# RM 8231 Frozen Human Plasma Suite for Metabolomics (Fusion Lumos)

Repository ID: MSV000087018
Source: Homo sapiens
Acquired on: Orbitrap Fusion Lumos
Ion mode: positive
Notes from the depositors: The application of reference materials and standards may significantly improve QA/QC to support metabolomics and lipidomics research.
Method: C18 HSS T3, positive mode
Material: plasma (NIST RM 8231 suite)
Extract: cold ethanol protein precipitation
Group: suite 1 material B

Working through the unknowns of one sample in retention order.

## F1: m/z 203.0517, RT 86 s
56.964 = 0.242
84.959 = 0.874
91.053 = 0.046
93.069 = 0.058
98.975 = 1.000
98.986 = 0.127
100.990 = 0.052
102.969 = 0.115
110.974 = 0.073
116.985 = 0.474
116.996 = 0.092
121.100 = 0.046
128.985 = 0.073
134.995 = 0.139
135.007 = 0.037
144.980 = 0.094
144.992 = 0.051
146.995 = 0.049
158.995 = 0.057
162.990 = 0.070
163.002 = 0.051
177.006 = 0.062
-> Tentative composition C6H12NaO6+. Another ion of the same compound would help confirm this. Much of the strong signal is not assigned to this ion.

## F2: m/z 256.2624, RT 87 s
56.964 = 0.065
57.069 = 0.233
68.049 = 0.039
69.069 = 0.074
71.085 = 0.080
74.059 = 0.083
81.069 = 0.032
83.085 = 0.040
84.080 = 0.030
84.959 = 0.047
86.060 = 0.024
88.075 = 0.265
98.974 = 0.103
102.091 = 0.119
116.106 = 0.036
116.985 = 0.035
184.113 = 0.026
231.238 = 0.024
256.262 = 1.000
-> Likely Palmitamide, CCCCCCCCCCCCCCCC(N)=O or a close isomer (C16H33NO, [M+H]+). Likely class: Fatty Acyls. Estimated probability 0.84.
Peak assignments: m/z 57.069 C4H9+ | m/z 68.049 C4H6N+ | m/z 69.069 C5H9+ | m/z 71.085 C5H11+ | m/z 74.059 C3H8NO+ | m/z 81.069 C6H9+ | m/z 83.085 C6H11+ | m/z 84.080 C5H10N+ | m/z 86.060 C4H8NO+ | m/z 88.075 C4H10NO+ | m/z 102.091 C5H12NO+ | m/z 116.106 C6H14NO+ | m/z 256.262 C16H34NO+ precursor
Candidates for C16H33NO [M+H]+, with the chance of each: Palmitamide, CCCCCCCCCCCCCCCC(N)=O (84%) | none of these (16%)

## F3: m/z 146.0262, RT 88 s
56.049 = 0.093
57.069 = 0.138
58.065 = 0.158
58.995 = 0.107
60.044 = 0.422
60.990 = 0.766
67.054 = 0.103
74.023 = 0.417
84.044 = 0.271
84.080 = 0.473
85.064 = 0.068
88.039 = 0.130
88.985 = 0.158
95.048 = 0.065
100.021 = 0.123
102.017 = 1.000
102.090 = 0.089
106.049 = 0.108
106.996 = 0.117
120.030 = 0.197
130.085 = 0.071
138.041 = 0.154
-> The ion is C5H8NO2S+. This scan alone may not settle the call. Much of the strong signal is not assigned to this ion.

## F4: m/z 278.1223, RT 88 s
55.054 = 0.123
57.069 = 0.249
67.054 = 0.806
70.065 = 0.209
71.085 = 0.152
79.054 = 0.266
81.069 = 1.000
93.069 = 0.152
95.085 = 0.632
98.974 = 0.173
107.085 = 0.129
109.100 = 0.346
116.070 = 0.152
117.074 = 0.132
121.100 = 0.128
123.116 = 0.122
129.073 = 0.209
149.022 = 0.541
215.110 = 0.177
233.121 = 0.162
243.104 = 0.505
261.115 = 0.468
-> C11H20NO7+; most likely C11H19NO7 as [M+H]+. No structure assigned. Likely class: Carboxylic acids and derivatives. This scan alone may not settle the call. Estimated probability 0.93.
Peak assignments: m/z 55.054 C4H7+ | m/z 57.069 C4H9+ | m/z 67.054 C5H7+ | m/z 70.065 C4H8N+ | m/z 71.085 C5H11+ | m/z 79.054 C6H7+ | m/z 81.069 C6H9+ | m/z 93.069 C7H9+ | m/z 95.085 C7H11+ | m/z 107.085 C8H11+ | m/z 109.100 C8H13+ | m/z 116.070 C5H10NO2+ | m/z 121.100 C9H13+ | m/z 123.116 C9H15+ | m/z 149.022 C8H5O3+
Candidates for C11H19NO7 [M+H]+, with the chance of each: O=C(O)C1CCCN1CC1(O)OCC(O)C(O)C1O (8%) | N-(1-Deoxy-1-fructosyl)proline, O=C(O)C1CCCN1CC1(O)OC(CO)C(O)C1O (7%) | O=C(O)C1CCCN1C1C(O)OC(CO)C(O)C1O (3%) | O=CC(O)C(O)C(O)C(O)CN1CCCC1C(=O)O (in silico) (3%) | none of these (79%)

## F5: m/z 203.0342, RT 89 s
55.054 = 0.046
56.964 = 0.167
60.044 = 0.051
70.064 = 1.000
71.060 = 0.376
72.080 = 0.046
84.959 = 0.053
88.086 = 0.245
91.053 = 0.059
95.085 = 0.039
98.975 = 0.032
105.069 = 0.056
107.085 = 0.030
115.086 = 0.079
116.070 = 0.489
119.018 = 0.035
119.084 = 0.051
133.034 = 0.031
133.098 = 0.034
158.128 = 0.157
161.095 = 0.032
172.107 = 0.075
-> Low-mass fragments fit 71.060 C3H7N2+, 70.064 C4H8N+, 60.044 C2H6NO+. Often a marker: 70.064 (proline immonium); isomers are possible.

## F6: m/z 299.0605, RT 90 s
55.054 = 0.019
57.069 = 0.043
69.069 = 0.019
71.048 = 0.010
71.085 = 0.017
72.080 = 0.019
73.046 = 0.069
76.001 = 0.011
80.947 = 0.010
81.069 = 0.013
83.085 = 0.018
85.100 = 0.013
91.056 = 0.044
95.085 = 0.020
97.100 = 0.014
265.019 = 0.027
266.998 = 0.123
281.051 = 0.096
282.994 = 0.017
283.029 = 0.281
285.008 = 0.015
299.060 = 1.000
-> Low-mass fragments fit 95.085 C7H11+, 83.085 C6H11+, 72.080 C4H10N+, 71.085 C5H11+, 69.069 C5H9+, 57.069 C4H9+, 55.054 C4H7+.

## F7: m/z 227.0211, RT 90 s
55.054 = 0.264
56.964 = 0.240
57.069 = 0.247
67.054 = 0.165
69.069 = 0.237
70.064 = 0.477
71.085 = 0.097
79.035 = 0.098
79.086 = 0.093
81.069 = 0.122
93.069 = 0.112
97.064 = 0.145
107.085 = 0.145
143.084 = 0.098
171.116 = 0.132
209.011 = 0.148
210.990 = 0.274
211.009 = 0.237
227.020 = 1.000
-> Losses from the precursor: H2O to 209.011. Low-mass fragments fit 71.085 C5H11+, 69.069 C5H9+, 67.054 C5H7+, 57.069 C4H9+, 55.054 C4H7+.

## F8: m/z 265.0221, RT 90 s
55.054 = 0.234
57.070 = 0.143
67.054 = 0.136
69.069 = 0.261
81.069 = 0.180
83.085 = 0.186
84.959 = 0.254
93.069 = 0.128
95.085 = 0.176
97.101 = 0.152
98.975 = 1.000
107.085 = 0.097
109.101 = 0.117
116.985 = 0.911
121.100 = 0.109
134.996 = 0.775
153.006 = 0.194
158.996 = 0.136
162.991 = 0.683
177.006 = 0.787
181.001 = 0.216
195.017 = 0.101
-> Reads as calcium adduct ion (CaC7H13O8+). This scan alone may not settle the call. Estimated probability 0.90.

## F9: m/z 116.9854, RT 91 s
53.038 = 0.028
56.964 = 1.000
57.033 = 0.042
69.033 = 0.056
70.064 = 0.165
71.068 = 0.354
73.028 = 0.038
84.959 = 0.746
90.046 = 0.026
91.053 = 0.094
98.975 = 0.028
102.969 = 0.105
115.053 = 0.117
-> Reads as calcium adduct ion (CaC2H5O3+). Estimated probability 0.73.

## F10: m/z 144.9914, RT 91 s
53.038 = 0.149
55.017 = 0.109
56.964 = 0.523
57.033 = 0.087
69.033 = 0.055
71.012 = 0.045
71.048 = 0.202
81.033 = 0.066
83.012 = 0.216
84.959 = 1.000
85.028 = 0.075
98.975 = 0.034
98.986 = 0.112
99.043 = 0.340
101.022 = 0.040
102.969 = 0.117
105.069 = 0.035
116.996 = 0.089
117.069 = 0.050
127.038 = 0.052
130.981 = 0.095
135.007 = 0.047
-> Losses from the precursor: CH2O2 to 98.986. Low-mass fragments fit 83.012 C4H3O2+.

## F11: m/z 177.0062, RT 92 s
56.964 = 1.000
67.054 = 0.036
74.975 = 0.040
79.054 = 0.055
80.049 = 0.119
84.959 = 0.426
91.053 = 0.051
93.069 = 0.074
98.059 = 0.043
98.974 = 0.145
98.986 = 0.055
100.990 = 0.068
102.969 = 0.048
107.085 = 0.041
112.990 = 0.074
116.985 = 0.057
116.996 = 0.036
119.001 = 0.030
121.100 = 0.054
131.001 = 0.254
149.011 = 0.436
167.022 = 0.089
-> Reads as calcium adduct ion (CaC4H9O5+). Estimated probability 0.90.

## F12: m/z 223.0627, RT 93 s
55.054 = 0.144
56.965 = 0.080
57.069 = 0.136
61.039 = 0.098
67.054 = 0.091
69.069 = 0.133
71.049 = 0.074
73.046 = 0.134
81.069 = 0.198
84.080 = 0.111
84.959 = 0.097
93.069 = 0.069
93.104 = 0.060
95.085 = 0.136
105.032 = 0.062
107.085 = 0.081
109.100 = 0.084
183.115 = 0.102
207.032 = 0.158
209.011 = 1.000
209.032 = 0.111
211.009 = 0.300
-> Low-mass fragments fit 107.085 C8H11+, 105.032 C7H5O+, 95.085 C7H11+, 93.069 C7H9+, 84.080 C5H10N+, 81.069 C6H9+, 71.049 C4H7O+, 69.069 C5H9+, 67.054 C5H7+, 57.069 C4H9+, 55.054 C4H7+.

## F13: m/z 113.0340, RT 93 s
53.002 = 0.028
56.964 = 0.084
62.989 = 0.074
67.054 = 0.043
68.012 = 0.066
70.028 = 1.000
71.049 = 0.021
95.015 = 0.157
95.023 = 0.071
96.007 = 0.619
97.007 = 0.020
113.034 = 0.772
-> [M+H]+ of C4H4N2O2; best candidate, uncertain: Uracil, O=c1cc[nH]c(=O)[nH]1. Likely class: Diazines. Estimated probability 0.61.
Peak assignments: m/z 68.012 C3H2NO+ loss of CH3NO | m/z 70.028 C3H4NO+ loss of HNCO | m/z 95.023 C4H3N2O+ loss of H2O | m/z 96.007 C4H2NO2+ loss of NH3 | m/z 113.034 C4H5N2O2+ precursor
Candidates for C4H4N2O2 [M+H]+, with the chance of each: Uracil, O=c1cc[nH]c(=O)[nH]1 (61%) | none of these (39%)

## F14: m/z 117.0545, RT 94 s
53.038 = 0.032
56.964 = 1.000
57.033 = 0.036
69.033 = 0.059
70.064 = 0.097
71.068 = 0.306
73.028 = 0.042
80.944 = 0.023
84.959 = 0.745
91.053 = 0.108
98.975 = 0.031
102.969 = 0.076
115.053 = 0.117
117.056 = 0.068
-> Tentative composition C5H9O3+. The call may need more than this one scan. Much of the strong signal is not assigned to this ion.

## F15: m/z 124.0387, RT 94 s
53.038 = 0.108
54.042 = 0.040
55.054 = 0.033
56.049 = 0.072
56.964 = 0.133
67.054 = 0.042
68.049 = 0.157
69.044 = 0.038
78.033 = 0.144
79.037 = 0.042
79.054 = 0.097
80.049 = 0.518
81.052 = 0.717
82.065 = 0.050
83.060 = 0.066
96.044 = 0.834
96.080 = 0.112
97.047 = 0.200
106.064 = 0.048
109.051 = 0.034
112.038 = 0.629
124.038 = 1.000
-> C6H6NO2+; most likely C6H5NO2 as [M+H]+. No structure assigned. Estimated probability 0.81.
Peak assignments: m/z 53.038 C4H5+ loss of C2HNO2 | m/z 68.049 C4H6N+ loss of C2O2 | m/z 78.033 C5H4N+ loss of CH2O2 | m/z 80.049 C5H6N+ loss of CO2 | m/z 96.044 C5H6NO+ loss of CO | m/z 124.038 C6H6NO2+ precursor

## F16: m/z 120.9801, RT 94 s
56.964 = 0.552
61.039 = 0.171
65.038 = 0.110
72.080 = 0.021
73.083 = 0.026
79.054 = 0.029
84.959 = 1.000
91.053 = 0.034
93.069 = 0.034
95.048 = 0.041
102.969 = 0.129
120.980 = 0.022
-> Reads as calcium adduct ion (CaCH5O4+). Estimated probability 0.56.

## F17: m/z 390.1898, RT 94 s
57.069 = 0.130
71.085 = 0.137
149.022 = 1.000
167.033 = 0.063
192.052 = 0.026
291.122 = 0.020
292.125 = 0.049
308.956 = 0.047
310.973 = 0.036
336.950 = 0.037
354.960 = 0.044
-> Tentative composition C21H28NO6+. Estimated probability 0.78.
Peak assignments: m/z 57.069 C4H9+ | m/z 71.085 C5H11+ | m/z 149.022 C8H5O3+ | m/z 167.033 C8H7O4+

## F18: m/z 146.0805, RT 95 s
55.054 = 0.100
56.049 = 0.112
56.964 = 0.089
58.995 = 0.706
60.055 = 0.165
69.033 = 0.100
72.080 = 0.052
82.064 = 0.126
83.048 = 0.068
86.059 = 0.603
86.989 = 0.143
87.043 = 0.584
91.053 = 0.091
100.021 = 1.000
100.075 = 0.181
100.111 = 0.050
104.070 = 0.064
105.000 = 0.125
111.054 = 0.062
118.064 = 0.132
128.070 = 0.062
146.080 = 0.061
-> C6H12NO3+; most likely C6H11NO3 as [M+H]+. No structure assigned. Much of the strong signal is not assigned to this ion.

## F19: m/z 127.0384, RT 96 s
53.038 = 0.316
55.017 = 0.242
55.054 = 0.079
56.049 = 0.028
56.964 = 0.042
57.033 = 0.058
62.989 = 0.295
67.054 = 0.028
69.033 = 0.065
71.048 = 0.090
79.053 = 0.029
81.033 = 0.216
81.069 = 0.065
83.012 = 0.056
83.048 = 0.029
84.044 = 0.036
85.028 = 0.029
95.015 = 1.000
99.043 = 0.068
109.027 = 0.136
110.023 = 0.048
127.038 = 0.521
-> The ion is C6H7O3+.

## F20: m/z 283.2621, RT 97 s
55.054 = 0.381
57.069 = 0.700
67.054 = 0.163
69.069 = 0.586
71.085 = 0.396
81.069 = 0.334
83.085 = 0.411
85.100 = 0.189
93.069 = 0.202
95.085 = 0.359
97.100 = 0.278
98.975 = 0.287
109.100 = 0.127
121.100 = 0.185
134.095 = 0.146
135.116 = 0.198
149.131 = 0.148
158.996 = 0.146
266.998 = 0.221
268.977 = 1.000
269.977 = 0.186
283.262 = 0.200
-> The ion is C18H35O2+. Likely class: Fatty Acyls. Estimated probability 1.00.
Peak assignments: m/z 55.054 C4H7+ | m/z 57.069 C4H9+ | m/z 67.054 C5H7+ | m/z 69.069 C5H9+ | m/z 71.085 C5H11+ | m/z 81.069 C6H9+ | m/z 83.085 C6H11+ | m/z 85.100 C6H13+ | m/z 93.069 C7H9+ | m/z 95.085 C7H11+ | m/z 97.100 C7H13+ | m/z 109.100 C8H13+ | m/z 121.100 C9H13+ | m/z 135.116 C10H15+ | m/z 149.131 C11H17+ | m/z 283.262 C18H35O2+ precursor

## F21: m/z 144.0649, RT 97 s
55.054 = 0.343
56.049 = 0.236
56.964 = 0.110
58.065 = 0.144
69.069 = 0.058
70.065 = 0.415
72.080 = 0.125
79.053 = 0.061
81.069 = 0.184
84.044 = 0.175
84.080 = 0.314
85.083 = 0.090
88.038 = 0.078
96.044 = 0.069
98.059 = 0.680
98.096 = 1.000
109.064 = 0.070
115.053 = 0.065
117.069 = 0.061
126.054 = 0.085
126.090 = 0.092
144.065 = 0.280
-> The ion is C6H10NO3+. Estimated probability 0.95.
Peak assignments: m/z 55.054 C4H7+ loss of C2H3NO3 | m/z 56.049 C3H6N+ loss of C3H4O3 | m/z 58.065 C3H8N+ loss of C3H2O3 | m/z 69.069 C5H9+ loss of CHNO3 | m/z 70.065 C4H8N+ loss of C2H2O3 | m/z 72.080 C4H10N+ loss of C2O3 | m/z 84.044 C4H6NO+ loss of C2H4O2 | m/z 88.038 C3H6NO2+ loss of C3H4O | m/z 96.044 C5H6NO+ loss of CH4O2 | m/z 98.059 C5H8NO+ loss of CH2O2 | m/z 126.054 C6H8NO2+ loss of H2O | m/z 144.065 C6H10NO3+ precursor

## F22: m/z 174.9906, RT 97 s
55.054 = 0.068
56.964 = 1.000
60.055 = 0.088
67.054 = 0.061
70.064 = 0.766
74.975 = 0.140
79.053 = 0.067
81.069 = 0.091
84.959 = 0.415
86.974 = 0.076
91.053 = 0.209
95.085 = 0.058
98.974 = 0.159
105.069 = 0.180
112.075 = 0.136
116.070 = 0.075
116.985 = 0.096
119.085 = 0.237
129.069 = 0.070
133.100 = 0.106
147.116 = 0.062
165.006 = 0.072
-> Reads as calcium adduct ion (CaC4H7O5+). This scan alone may not settle the call. Estimated probability 0.91.
